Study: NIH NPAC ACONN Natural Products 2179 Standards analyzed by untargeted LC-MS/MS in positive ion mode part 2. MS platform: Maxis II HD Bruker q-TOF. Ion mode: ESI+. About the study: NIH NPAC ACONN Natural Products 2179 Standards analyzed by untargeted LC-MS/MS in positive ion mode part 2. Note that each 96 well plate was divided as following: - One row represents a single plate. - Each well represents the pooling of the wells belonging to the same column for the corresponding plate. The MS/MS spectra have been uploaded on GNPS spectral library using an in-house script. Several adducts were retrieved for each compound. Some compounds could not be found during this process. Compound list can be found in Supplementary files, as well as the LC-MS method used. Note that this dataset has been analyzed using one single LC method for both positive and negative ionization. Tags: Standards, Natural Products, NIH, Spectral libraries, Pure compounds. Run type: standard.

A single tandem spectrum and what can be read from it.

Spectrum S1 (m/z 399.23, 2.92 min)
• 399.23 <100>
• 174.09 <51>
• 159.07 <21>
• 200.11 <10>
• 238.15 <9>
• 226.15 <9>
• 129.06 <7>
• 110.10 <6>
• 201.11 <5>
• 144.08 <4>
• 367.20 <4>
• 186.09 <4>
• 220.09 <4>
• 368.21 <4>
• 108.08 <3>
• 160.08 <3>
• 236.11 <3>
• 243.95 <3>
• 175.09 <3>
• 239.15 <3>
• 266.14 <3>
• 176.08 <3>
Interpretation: Likely Mitragynine, CCC1CN2CCc3c([nH]c4cccc(OC)c34)C2CC1C(=COC)C(=O)OC (C23H30N2O4, [M+H]+).
Candidates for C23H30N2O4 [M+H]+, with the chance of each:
Mitragynine, CCC1CN2CCc3c([nH]c4cccc(OC)c34)C2CC1C(=COC)C(=O)OC, p=0.77
CCC1CN2CCc3c([nH]c4cccc(OC)c34)C2CC1C(=COC)C(=O)CO, p=0.07
CCC1CN2CCc3c([nH]c4cccc(OC)c34)C2CC1C(=CCO)C(=O)OC, p=0.04
none of these, p=0.12
